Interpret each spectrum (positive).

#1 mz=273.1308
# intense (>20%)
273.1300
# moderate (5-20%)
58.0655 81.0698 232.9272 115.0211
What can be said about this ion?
Likely inorganic or metal-containing ion. A better scan would help confirm this. Confidence 0.78. Retention time: 138 s.

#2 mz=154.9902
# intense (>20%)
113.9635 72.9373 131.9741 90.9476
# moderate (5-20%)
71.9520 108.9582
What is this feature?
Likely inorganic or metal-containing ion. Confidence 0.80. Retention time: 140 s.

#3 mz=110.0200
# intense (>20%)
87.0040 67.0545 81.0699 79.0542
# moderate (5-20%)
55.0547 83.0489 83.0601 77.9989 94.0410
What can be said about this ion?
Likely magnesium adduct ion: MgC2H4N3O+. A better scan would help confirm this. Confidence 0.90. Retention time: 140 s.

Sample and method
Species: Homo sapiens
Mass spectrometer: Q Exactive
Sample: method: C18 positive mode Q Exactive; time: Visit1; extract: methanol-water (4:1); sampling clock time: 8:05; material: blood plasma; clinical group: healthy baseline
Dataset: ONR Primary - Human-Plasma
Tags: GNPS, metabolomics, sleep, humans
Repository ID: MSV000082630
